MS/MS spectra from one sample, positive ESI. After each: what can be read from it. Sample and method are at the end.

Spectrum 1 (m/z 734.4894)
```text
89.0602   182 <C4H9O2+ (piece *CCOCCO)>
133.0859   117
171.1378   1000 <C10H19O2+ (piece *CCOC(=O)CCCCCCC)>
172.1411   107
```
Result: Likely CCCCCCCC(=O)OCCOCCOCCOCCOCCOCCOCCOCCOCCOCCOCCOCCOCCO (C34H68O15, [M+NH4]+). Class: Fatty Acyls. Estimated probability 0.74. Observed at 279 s.
Chance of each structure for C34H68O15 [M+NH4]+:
CCCCCCCC(=O)OCCOCCOCCOCCOCCOCCOCCOCCOCCOCCOCCOCCOCCO: 74%
CCCCC(CC)C(=O)OCCOCCOCCOCCOCCOCCOCCOCCOCCOCCOCCOCCOCCO: 4%
something else: 22%

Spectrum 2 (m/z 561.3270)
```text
83.0860   629 <C6H11+>
97.1015   629 <C7H13+>
111.0806   340 <C7H11O+>
125.0961   1000 <C8H13O+>
175.0963   586 <C8H15O4+>
189.1119   954 <C9H17O4+>
213.1119   533 <C11H17O4+>
227.1274   930 <C12H19O4+>
245.1378   321 <C12H21O5+>
355.2111   395 <C19H31O6+>
373.2215   406 <C19H33O7+>
387.2376   303 <C20H35O7+>
401.2164   310 <C20H33O8+>
525.3053   309 <C28H45O9+ (2 H2O lost)>
```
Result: Ion formula probably C28H49O11+. Observed at 279 s.

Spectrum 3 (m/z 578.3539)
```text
83.0860   523 <C6H11+>
97.1015   547 <C7H13+>
125.0961   893 <C8H13O+>
175.0963   612 <C8H15O4+>
189.1118   941 <C9H17O4+>
213.1118   540 <C11H17O4+>
227.1273   1000 <C12H19O4+>
245.1377   355 <C12H21O5+>
355.2109   465 <C19H31O6+>
373.2213   514 <C19H33O7+>
387.2372   396 <C20H35O7+>
401.2163   374 <C20H33O8+>
525.3050   398 <C28H45O9+ (2 H2O + NH3 lost)>
543.3156   401 <C28H47O10+ (H2O + NH3 lost)>
```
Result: Ion formula probably C28H52NO11+. Observed at 279 s.

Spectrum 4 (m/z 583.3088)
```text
83.0860   36 <C6H11+>
89.0601   47 <C4H9O2+>
97.1015   44 <C7H13+>
125.0961   65 <C8H13O+>
171.1377   157 <C10H19O2+>
183.0990   40 <C8H16NaO3+>
189.1118   40 <C9H17O4+>
197.0782   42 <C8H14NaO4+>
211.0938   71 <C9H16NaO4+>
227.1273   72 <C12H19O4+>
395.2033   131 <C19H32NaO7+>
409.2193   81 <C20H34NaO7+>
423.1975   55 <C20H32NaO8+>
583.3081   1000 <C28H48NaO11+ (precursor)>
```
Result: Ion formula probably C28H48NaO11+. Estimated probability 0.57. Observed at 279 s.

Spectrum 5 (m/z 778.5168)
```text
89.0602   214 <C4H9O2+ (piece *CCOCCO)>
133.0859   132
171.1378   1000 <C10H19O2+ (piece *CCOC(=O)CCCCCCC)>
172.1411   109
```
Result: Likely CCCCCCCC(=O)OCCOCCOCCOCCOCCOCCOCCOCCOCCOCCOCCOCCOCCOCCO (C36H72O16, [M+NH4]+). Estimated probability 0.72. Observed at 279 s.
Chance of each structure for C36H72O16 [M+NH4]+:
CCCCCCCC(=O)OCCOCCOCCOCCOCCOCCOCCOCCOCCOCCOCCOCCOCCOCCO: 72%
CCCCC(CC)C(=O)OCCOCCOCCOCCOCCOCCOCCOCCOCCOCCOCCOCCOCCOCCO: 4%
something else: 24%

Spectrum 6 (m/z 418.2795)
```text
81.0704   64 <C6H9+>
89.0602   170 <C4H9O2+>
95.0859   72 <C7H11+>
109.1014   690 <C8H13+>
110.1048   64
119.0856   83 <C9H11+>
133.0859   109
155.1065   131 <C9H15O2+>
171.1378   421 <C10H19O2+>
173.1171   342 <C9H17O3+>
229.1432   1000 <C12H21O4+>
230.1466   183
383.2424   477 <C21H35O6+ (H2O + NH3 lost)>
384.2456   147
```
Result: Ion formula probably C21H40NO7+. Observed at 280 s.

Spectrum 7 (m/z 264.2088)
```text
228.2320   1000 <C14H30NO+ (HCl lost)>
229.2353   157
264.2088   202 <C14H31ClNO+ (precursor)>
```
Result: Ion formula probably C14H31ClNO+. Estimated probability 0.57. Observed at 280 s.

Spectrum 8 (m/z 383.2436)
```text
81.0704   99 <C6H9+>
83.0859   66 <C6H11+>
91.0546   58 <C7H7+>
93.0704   50 <C7H9+>
95.0859   115 <C7H11+>
109.1014   1000 <C8H13+>
110.1048   89
111.0807   58 <C7H11O+>
119.0857   107 <C9H11+>
137.0961   54 <C9H13O+>
155.1065   127 <C9H15O2+>
173.1171   297 <C9H17O3+>
383.2432   419 <C21H35O6+ (precursor)>
```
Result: Ion formula probably C21H35O6+. Estimated probability 0.73. Observed at 281 s.

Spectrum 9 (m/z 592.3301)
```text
81.0705   229 <C6H9+>
83.0861   200 <C6H11+>
87.0445   235 <C4H7O2+>
89.0602   952 <C4H9O2+>
95.0859   259 <C7H11+>
97.1015   320 <C7H13+>
107.0857   200 <C8H11+>
123.0819   199
125.0963   549 <C8H13O+>
133.0860   482
189.1120   448 <C9H17O4+>
213.1118   221 <C11H17O4+>
227.1275   1000 <C12H19O4+>
308.1252   294 <C16H20O6+•>
```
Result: Ion formula probably C28H50NO12+. Observed at 281 s.

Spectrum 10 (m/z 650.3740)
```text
89.0602   143 <C4H9O2+>
97.1016   262 <C7H13+>
109.1014   175 <C8H13+>
125.0962   439 <C8H13O+>
173.1172   173 <C9H17O3+>
189.1120   595 <C9H17O4+>
227.1275   1000 <C12H19O4+>
228.1310   144
397.2219   188 <C21H33O7+>
399.2368   198 <C21H35O7+>
415.2320   238 <C21H35O8+>
427.2322   268 <C22H35O8+>
445.2428   349 <C22H37O9+>
569.3328   158 <C30H49O10+ (CH7NO3 lost)>
```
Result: Ion formula probably C31H56NO13+. Observed at 282 s.

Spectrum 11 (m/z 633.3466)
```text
89.0602   192 <C4H9O2+>
97.1016   396 <C7H13+>
109.1014   226 <C8H13+>
125.0962   629 <C8H13O+>
171.1015   169 <C9H15O3+>
173.1172   199 <C9H17O3+>
189.1119   705 <C9H17O4+>
227.1275   1000 <C12H19O4+>
228.1308   145
397.2213   201 <C21H33O7+>
399.2372   164 <C21H35O7+>
415.2318   203 <C21H35O8+>
427.2319   236 <C22H35O8+>
445.2426   265 <C22H37O9+>
```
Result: Ion formula probably C31H53O13+. Another ion of the same compound would help confirm this. Estimated probability 0.86. Observed at 282 s.

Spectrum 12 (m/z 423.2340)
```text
81.0704   19 <C6H9+>
89.0601   54 <C4H9O2+>
95.0860   27 <C7H11+>
109.1014   65 <C8H13+>
133.0857   26
169.1584   21 <C11H21O+>
171.1378   61 <C10H19O2+>
173.1173   25 <C9H17O3+>
195.0991   146 <C9H16NaO3+>
196.1023   20
229.1433   41 <C12H21O4+>
251.1251   143 <C12H20NaO4+>
252.1288   21
423.2347   1000 <C21H36NaO7+ (precursor)>
```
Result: Ion C21H36NaO7+, likely [M+Na]+ of C21H36O7; structure open. A better scan would help confirm this. Estimated probability 0.79. Observed at 282 s.

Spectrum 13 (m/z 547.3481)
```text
83.0860   199 <C6H11+>
97.1015   613 <C7H13+>
107.0857   201 <C8H11+>
125.0961   1000 <C8H13O+>
143.1065   218 <C8H15O2+>
189.1118   821 <C9H17O4+>
217.1430   170 <C11H21O4+>
227.1273   259 <C12H19O4+>
245.1379   236 <C12H21O5+>
359.2421   232 <C19H35O6+>
369.2265   289 <C20H33O6+>
387.2371   545 <C20H35O7+>
388.2404   167
547.3447   733 <C28H51O10+ (precursor)>
```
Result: Ion C28H51O10+, likely [M+H]+ of C28H50O10; structure open. Estimated probability 0.85. Observed at 283 s.

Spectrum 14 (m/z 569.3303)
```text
83.0860   111 <C6H11+>
89.0601   118 <C4H9O2+>
97.1015   168 <C7H13+>
101.0600   105 <C5H9O2+>
107.0858   69 <C8H11+>
125.0961   242 <C8H13O+>
133.0860   67
153.0909   80 <C9H13O2+>
189.1119   145 <C9H17O4+>
211.0937   62 <C9H16NaO4+>
227.1273   188 <C12H19O4+>
381.2248   151 <C19H34NaO6+>
409.2191   187 <C20H34NaO7+>
569.3293   1000 <C28H50NaO10+ (precursor)>
```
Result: Ion formula probably C28H50NaO10+. Observed at 283 s.

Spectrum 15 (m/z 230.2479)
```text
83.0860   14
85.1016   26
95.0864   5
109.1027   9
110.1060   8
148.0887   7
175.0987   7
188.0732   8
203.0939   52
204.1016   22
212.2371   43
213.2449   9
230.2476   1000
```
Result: Ion formula probably C14H32NO+. Observed at 283 s.

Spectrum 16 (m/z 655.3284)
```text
87.0446   87 <C4H7O2+>
89.0602   272 <C4H9O2+>
97.1015   124 <C7H13+>
107.0869   96
109.1014   88 <C8H13+>
125.0961   156 <C8H13O+>
133.0859   168
189.1117   142 <C9H17O4+>
211.0940   139 <C9H16NaO4+>
227.1271   255 <C12H19O4+>
437.2141   87 <C21H34NaO8+>
467.2224   124
609.3215   81
655.3301   1000 <C31H52NaO13+ (precursor)>
```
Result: Ion formula probably C31H52NaO13+. Observed at 284 s.

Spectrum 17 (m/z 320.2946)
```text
81.0704   17 <C6H9+>
83.0860   15 <C6H11+>
91.0546   351 <C7H7+>
92.0580   31
95.0858   23 <C7H11+>
109.1014   17 <C8H13+>
212.2370   40 <C14H30N+>
228.2315   31 <C14H30NO+ (C7H8 lost)>
257.1894   39
275.2005   27
303.1950   24
320.2943   1000 <C21H38NO+ (precursor)>
```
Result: Ion C21H38NO+, likely [M]+ of C21H38NO; structure open. Estimated probability 0.77. Observed at 284 s.
Chance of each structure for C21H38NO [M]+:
benzyl-(2-hydroxydodecyl)-dimethylazanium, CCCCCCCCCCC(O)C[N+](C)(C)Cc1ccccc1: 41%
something else: 59%

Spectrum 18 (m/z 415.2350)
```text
81.0704   127 <C6H9+>
83.0860   311 <C6H11+>
89.0602   146 <C4H9O2+>
97.1016   825 <C7H13+>
107.0858   257 <C8H11+>
119.0857   253 <C9H11+>
125.0962   1000 <C8H13O+>
171.1038   136
189.1119   808 <C9H17O4+>
199.0733   126
227.1274   584 <C12H19O4+>
297.2420   181 <C18H33O3+>
397.2215   115 <C21H33O7+ (H2O lost)>
415.2408   498
```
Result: Ion formula probably C21H35O8+. A better scan would help confirm this. Estimated probability 0.81. Observed at 285 s.

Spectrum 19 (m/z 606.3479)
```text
83.0860   230 <C6H11+>
97.1015   274 <C7H13+>
125.0961   470 <C8H13O+>
171.1013   162 <C9H15O3+>
175.0962   205 <C8H15O4+>
189.1118   477 <C9H17O4+>
213.1118   467 <C11H17O4+>
227.1274   1000 <C12H19O4+>
383.2057   415 <C20H31O7+>
397.2214   234 <C21H33O7+>
401.2163   556 <C20H33O8+>
415.2318   267 <C21H35O8+>
553.2999   244 <C29H45O10+ (2 H2O + NH3 lost)>
571.3104   212 <C29H47O11+ (H2O + NH3 lost)>
```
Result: Ion formula probably C29H52NO12+. Observed at 285 s.

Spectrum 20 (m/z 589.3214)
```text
83.0860   295 <C6H11+>
97.1015   344 <C7H13+>
125.0961   564 <C8H13O+>
153.0908   204 <C9H13O2+>
157.0858   181 <C8H13O3+>
175.0963   245 <C8H15O4+>
189.1119   578 <C9H17O4+>
213.1118   467 <C11H17O4+>
227.1274   1000 <C12H19O4+>
383.2058   375 <C20H31O7+>
397.2216   209 <C21H33O7+>
401.2165   411 <C20H33O8+>
415.2320   223 <C21H35O8+>
553.3002   178 <C29H45O10+ (2 H2O lost)>
```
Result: Ion formula probably C29H49O12+. Observed at 285 s.

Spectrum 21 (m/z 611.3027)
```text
83.0860   25 <C6H11+>
97.1015   32 <C7H13+>
125.0961   53 <C8H13O+>
189.1118   32 <C9H17O4+>
197.0782   89 <C8H14NaO4+>
211.0938   185 <C9H16NaO4+>
212.0971   17
213.1120   49 <C11H17O4+>
227.1275   84 <C12H19O4+>
423.1981   215 <C20H32NaO8+>
424.2012   54
437.2137   113 <C21H34NaO8+>
438.2170   31
611.3029   1000 <C29H48NaO12+ (precursor)>
```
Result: Ion formula probably C29H48NaO12+. Observed at 285 s.

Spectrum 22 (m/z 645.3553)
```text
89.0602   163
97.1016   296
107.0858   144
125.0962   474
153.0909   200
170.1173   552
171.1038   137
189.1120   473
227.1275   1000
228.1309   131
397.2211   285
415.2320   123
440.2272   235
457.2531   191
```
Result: By mass alone: 125.0962 C8H13O+, 107.0858 C8H11+, 97.1016 C7H13+, 89.0602 C4H9O2+. Commonly read as 89.0602 (polyethylene glycol unit), though other structures fit. Formula: undetermined. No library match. Observed at 286 s.

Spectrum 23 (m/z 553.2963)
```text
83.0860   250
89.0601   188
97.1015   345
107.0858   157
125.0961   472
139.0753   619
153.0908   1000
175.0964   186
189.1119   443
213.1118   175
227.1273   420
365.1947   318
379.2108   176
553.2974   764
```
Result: By mass alone: 125.0961 C8H13O+, 107.0858 C8H11+, 97.1015 C7H13+, 89.0601 C4H9O2+, 83.0860 C6H11+. Commonly read as 89.0601 (polyethylene glycol unit), though other structures fit. Formula: undetermined. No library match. Observed at 287 s.

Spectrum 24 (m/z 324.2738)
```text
89.0601   1000 <C4H9O2+ (piece *CCOCCO)>
90.0634   45
107.0706   89 <C4H11O3+ (piece *OCCOCCO)>
133.0859   520
134.0893   46
151.0964   86 <C6H15O4+ (piece *OCCOCCOCCO)>
177.1120   112 <C8H17O4+ (piece *CCOCCOCCOCCO)>
195.1225   841 <C8H19O5+ (piece *OCCOCCOCCOCCO)>
196.1258   94
307.2475   321 <C16H35O5+ (NH3 lost)>
308.2510   72
```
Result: Likely CCCCCCCCOCCOCCOCCOCCO (C16H34O5, [M+NH4]+). Estimated probability 0.71. Observed at 287 s.
Chance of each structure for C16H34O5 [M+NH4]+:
CCCCCCCCOCCOCCOCCOCCO: 71%
something else: 29%

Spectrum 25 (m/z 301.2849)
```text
81.0704   51 <C6H9+>
95.0859   72 <C7H11+>
109.1014   83 <C8H13+>
111.0442   51 <C6H7O2+>
129.0546   49
131.0855   90 <C10H11+>
240.2318   1000 <C15H30NO+ (C2H7NO lost)>
241.2352   188
255.1739   72
301.2849   122 <C17H37N2O2+ (precursor)>
```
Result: Likely lauramidopropyl dimethylamine oxide, CCCCCCCCCCCC(=O)NCCC[N+](C)(C)[O-] or a close isomer (C17H36N2O2, [M+H]+). Class: Fatty Acyls. Estimated probability 0.73. Observed at 287 s.
Chance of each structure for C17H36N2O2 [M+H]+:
lauramidopropyl dimethylamine oxide, CCCCCCCCCCCC(=O)NCCC[N+](C)(C)[O-]: 73%
something else: 27%

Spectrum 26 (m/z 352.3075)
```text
81.0705   152 <C6H9+>
87.0444   109 <C4H7O2+>
89.0602   1000
90.0634   118
93.0702   93 <C7H9+>
95.0859   131 <C7H11+>
107.0858   113 <C8H11+>
109.1025   85
119.0870   88
121.1025   81
133.0859   414
195.1225   220 <C8H19O5+>
271.2054   235
307.2477   264 <C16H35O5+ (C2H7N lost)>
```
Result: Ion formula probably C18H42NO5+. Estimated probability 0.51. Observed at 287 s.
Chance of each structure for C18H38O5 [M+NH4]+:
2-[2-[2-(2-decoxyethoxy)ethoxy]ethoxy]ethanol, CCCCCCCCCCOCCOCCOCCOCCO: 18%
something else: 82%

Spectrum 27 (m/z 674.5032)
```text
87.0445   57 <C4H7O2+>
89.0601   266 <C4H9O2+>
99.0807   56 <C6H11O+>
100.0760   64
115.0755   142 <C6H11O2+>
117.0911   1000 <C6H13O2+>
118.0945   65
125.0961   84 <C8H13O+>
133.0859   149
175.1327   399 <C9H19O3+>
189.1117   80 <C9H17O4+>
227.1274   145 <C12H19O4+>
233.1743   142 <C12H25O4+>
447.3464   64
```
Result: Tentatively PPG (11), CC(O)COC(C)COC(C)COC(C)COC(C)COC(C)COC(C)COC(C)COC(C)COC(C)COC(C)CO (C33H68O12, [M+NH4]+). Estimated probability 0.51. Observed at 288 s.
Chance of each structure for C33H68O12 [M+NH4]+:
PPG (11), CC(O)COC(C)COC(C)COC(C)COC(C)COC(C)COC(C)COC(C)COC(C)COC(C)COC(C)CO: 51%
something else: 49%

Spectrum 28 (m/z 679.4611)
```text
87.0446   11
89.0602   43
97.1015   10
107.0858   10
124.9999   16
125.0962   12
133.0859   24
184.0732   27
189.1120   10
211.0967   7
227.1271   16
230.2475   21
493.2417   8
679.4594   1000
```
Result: By mass alone: 125.0962 C8H13O+, 107.0858 C8H11+, 97.1015 C7H13+, 89.0602 C4H9O2+, 87.0446 C4H7O2+. Commonly read as 89.0602 (polyethylene glycol unit), though other structures fit. Formula: undetermined. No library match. Observed at 288 s.

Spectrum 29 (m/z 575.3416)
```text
83.0860   170 <C6H11+>
97.1015   644 <C7H13+>
107.0857   197 <C8H11+>
125.0961   1000 <C8H13O+>
153.0908   174 <C9H13O2+>
171.1013   263 <C9H15O3+>
189.1119   964 <C9H17O4+>
227.1274   866 <C12H19O4+>
245.1379   216 <C12H21O5+>
369.2265   376 <C20H33O6+>
387.2371   455 <C20H35O7+>
415.2319   261 <C21H35O8+>
539.3208   206 <C29H47O9+ (2 H2O lost)>
557.3311   156 <C29H49O10+ (H2O lost)>
```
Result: Ion formula probably C29H51O11+. Observed at 288 s.

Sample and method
Listed for the study as a whole: Homo sapiens, environmental samples
Instrument: Orbitrap (Q-Exactive)
Preparation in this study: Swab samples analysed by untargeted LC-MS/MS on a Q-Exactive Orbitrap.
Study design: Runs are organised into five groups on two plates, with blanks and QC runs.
Material: swab
